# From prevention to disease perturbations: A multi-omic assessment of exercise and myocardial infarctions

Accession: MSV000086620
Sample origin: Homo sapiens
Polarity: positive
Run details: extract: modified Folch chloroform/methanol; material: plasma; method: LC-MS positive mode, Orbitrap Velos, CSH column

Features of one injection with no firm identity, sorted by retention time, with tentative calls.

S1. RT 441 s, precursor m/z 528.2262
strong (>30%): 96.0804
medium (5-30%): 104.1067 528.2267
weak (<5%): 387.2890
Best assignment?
By mass alone: 104.1067 C5H14NO+, 96.0804 C6H10N+. No confident formula. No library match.

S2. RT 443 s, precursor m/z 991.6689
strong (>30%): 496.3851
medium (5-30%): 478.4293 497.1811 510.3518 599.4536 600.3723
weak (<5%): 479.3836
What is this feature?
Composition C48H101N2O14P2+; not identified further. This scan alone may not settle the call. Estimated probability 0.96.

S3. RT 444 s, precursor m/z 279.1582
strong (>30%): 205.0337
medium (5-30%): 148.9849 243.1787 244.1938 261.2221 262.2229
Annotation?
Composition C16H23O4+; not identified further. This scan alone may not settle the call. Some main peaks are unassigned, so the spectrum may be mixed.

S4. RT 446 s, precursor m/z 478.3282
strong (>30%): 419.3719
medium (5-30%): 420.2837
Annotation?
Composition C24H49NO6P+; not identified further. This scan alone may not settle the call.

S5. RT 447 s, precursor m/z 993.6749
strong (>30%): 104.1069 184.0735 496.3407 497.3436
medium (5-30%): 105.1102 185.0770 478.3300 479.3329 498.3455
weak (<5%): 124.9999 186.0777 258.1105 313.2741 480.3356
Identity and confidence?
Ion formula probably C48H101N2O14P2+. The selected precursor is its M+2 isotope peak. Estimated probability 0.78.

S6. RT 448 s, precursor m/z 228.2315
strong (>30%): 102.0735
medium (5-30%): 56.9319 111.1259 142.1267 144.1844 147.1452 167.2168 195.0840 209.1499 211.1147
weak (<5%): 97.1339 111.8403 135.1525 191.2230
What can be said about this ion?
Ion formula probably C14H30NO+. This scan alone may not settle the call.

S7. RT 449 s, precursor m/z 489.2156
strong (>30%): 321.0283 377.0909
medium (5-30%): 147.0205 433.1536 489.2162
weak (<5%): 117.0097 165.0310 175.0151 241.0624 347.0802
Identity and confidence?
Neutral losses: C4H8 to 433.1536. Tentative formulas, best first: C23H39O7P2+ (score 0.37, explains 100%); C28H35NaO4P+ (score 0.09, explains 100%). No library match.

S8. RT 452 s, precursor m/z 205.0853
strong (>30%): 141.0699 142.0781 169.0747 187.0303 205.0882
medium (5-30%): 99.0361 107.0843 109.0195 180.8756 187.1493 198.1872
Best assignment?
Ion formula probably C12H13O3+. This scan alone may not settle the call.

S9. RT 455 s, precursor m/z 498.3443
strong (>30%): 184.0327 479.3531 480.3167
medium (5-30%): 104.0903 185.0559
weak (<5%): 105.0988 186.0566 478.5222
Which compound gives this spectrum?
Ion formula probably C24H51NO7P+. The selected precursor is its M+2 isotope peak.

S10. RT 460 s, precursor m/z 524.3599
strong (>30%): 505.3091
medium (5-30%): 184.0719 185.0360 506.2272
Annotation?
Ion formula probably C26H53NO7P+. The selected precursor is its M+2 isotope peak.

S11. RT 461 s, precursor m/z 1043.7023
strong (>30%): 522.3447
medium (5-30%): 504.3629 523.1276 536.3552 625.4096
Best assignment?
Ion formula probably C52H105N2O14P2+. This scan alone may not settle the call. Some main peaks are unassigned, so the spectrum may be mixed.

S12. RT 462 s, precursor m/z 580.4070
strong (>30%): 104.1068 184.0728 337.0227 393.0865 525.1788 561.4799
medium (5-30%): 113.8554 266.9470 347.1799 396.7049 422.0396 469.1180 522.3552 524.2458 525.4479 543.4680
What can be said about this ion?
Ion formula probably C28H59N3O7P+. This scan alone may not settle the call. Some main peaks are unassigned, so the spectrum may be mixed.

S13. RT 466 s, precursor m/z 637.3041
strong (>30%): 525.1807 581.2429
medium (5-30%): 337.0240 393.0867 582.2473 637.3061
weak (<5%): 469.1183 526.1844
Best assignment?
Neutral losses: C4H8 to 581.2429. Tentative formulas, best first: C27H50NaO15+ (score 0.28, explains 100%). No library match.

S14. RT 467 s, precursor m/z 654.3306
strong (>30%): 581.2419 [C29H43O8P2+ (C4H11N lost)]
medium (5-30%): 393.0864 [C15H23O8P2+] 525.1804 [C25H35O8P2+ (C8H19N lost)] 637.3018
weak (<5%): 94.8794 124.8953 184.0739 223.9892 295.0709 337.0213 366.1029 371.8618 467.6712 527.8818 632.0346
Annotation?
Ion formula probably C33H54NO8P2+. Estimated probability 0.58.
Structure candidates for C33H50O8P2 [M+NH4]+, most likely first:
  CC(C)(C)c1ccc(OP2(=O)OCC3(CO2)COP(=O)(Oc2ccc(C(C)(C)C)cc2C(C)(C)C)OC3)c(C(C)(C)C)c1, p=0.33
  not listed, p=0.67

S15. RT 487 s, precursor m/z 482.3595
strong (>30%): 104.1068 [C5H14NO+] 482.3600 [precursor]
medium (5-30%): 184.0735 [C5H15NO4P+]
weak (<5%): 124.9998 [C2H6O4P+]
Identity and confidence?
Probably LPC O-16:0, C24H52NO6P, as [M+H]+. Estimated probability 0.84.

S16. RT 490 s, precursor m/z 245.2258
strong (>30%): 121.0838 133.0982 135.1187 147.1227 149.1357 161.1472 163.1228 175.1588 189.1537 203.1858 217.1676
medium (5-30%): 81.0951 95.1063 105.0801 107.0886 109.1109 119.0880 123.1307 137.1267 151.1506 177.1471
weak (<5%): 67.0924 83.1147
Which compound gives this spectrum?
Ion formula probably C18H29+. May be an in-source fragment. Some main peaks are unassigned, so the spectrum may be mixed.
